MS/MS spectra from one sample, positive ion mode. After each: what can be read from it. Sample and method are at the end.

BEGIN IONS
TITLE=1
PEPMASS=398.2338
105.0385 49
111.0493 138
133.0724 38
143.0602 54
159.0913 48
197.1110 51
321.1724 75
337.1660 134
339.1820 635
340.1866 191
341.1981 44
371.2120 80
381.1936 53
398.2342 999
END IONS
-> Small ions: 159.0913 C10H11N2+, 143.0602 C9H7N2+. Formula: undetermined. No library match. Observed at 4.1 min.

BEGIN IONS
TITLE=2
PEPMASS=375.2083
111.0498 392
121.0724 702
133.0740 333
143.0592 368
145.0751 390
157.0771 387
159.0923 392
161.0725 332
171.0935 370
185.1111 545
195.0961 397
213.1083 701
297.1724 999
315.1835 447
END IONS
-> Formula: undetermined. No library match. Observed at 4.1 min.

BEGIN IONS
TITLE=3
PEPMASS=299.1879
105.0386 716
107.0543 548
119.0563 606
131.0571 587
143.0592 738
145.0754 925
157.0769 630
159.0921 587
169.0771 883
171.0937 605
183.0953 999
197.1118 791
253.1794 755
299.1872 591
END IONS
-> Small ions: 159.0921 C10H11N2+, 145.0754 C9H9N2+. Possible markers: 159.0921 (tryptophan immonium). Formula: undetermined. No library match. Observed at 4.1 min.

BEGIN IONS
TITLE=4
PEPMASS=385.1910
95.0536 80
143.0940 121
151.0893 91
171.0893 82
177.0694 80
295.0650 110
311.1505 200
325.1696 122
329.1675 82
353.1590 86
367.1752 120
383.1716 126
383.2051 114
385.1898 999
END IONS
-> Losses from the precursor: C2H4O2 to 325.1696. Formula: undetermined. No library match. Observed at 4.2 min.

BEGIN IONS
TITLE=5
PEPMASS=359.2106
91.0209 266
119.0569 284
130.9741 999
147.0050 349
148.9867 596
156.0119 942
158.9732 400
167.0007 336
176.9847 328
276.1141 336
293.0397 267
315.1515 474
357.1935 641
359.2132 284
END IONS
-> Formula: undetermined. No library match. Observed at 4.2 min.

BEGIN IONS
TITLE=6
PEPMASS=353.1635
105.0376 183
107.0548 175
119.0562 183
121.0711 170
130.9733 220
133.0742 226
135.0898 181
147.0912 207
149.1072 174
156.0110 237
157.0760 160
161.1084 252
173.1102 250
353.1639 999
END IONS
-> Small ions: 157.0760 C10H9N2+, 149.1072 C9H13N2+, 147.0912 C9H11N2+. Formula: undetermined. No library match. Observed at 4.2 min.

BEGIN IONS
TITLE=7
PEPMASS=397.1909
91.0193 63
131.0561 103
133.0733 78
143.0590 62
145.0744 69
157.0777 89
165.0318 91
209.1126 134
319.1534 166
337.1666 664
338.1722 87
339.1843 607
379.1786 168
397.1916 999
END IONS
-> Losses from the precursor: H2O to 379.1786. Formula: undetermined. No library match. Observed at 4.2 min.

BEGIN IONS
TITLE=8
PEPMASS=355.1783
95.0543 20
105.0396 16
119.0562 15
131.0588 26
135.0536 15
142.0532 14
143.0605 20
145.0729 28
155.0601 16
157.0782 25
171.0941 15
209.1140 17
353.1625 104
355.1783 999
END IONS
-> Small ions: 143.0605 C9H7N2+. Candidate ion formulas, none certain: C17H28N2O4P+ (score 0.10, explains 46%). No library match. Observed at 4.3 min.

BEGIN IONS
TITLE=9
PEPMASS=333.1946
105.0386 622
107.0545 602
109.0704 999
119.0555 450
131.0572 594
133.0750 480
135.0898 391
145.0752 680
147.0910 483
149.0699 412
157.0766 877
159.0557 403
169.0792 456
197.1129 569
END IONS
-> Small ions: 157.0766 C10H9N2+. Formula: undetermined. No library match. Observed at 4.3 min.

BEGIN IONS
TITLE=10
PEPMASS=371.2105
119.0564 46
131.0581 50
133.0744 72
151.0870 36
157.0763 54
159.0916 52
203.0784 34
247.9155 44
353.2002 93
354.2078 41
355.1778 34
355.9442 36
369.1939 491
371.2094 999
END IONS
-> Losses from the precursor: H2O to 353.2002. Candidate ion formulas, none certain: C18H32N2O4P+ (score 0.57, explains 50%). The first would be C18H31N2O4P as [M+H]+. Assuming C18H32N2O4P+: peaks explained: 355.1778 C17H28N2O4P+, 353.2002 C18H30N2O3P+, 159.0916 C10H11N2+, 157.0763 C10H9N2+, 151.0870 C8H11N2O+. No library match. Observed at 4.4 min.

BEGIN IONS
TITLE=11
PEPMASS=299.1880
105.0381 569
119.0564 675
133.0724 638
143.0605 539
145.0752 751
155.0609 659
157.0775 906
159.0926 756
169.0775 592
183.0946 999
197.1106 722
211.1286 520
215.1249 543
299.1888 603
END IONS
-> Small ions: 155.0609 C10H7N2+, 143.0605 C9H7N2+. Formula: undetermined. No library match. Observed at 4.5 min.

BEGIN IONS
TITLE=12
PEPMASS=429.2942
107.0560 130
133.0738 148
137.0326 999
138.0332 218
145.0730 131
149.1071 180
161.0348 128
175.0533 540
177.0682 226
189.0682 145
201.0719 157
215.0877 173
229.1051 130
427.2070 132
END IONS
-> Small ions: 149.1071 C9H13N2+. Formula: undetermined. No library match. Observed at 4.6 min.

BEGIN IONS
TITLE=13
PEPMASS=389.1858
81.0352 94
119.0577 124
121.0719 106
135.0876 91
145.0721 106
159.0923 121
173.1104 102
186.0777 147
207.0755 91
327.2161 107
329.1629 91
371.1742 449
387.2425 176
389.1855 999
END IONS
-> Losses from the precursor: H2O to 371.1742, C2H4O2 to 329.1629. Small ions: 159.0923 C10H11N2+. Possible markers: 159.0923 (tryptophan immonium). Formula: undetermined. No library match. Observed at 4.6 min.

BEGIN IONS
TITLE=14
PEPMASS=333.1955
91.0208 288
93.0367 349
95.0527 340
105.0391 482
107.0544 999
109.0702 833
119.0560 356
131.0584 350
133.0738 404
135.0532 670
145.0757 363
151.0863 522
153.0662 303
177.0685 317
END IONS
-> Small ions: 151.0863 C8H11N2O+, 145.0757 C9H9N2+. Formula: undetermined. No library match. Observed at 4.8 min.

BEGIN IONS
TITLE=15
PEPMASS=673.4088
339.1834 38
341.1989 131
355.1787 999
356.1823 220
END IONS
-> Best ion formula, uncertain: C40H58NaO7+. Another ion of the same compound would help confirm this. Much of the strong signal is not assigned to this ion. Observed at 4.8 min.

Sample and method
Species: Sarcophyton glaucum
Mass spectrometer: maXis
This injection: genotype: clade F; material: soft coral tissue, dried; extract: dichloromethane-methanol (1:1); latitude and longitude as deposited: 7.54 N, 134.47 E; method: C18 reverse phase, ESI positive, maXis
Dataset: Sarcophyton coral samples from Palau
Tags: coral
Accession: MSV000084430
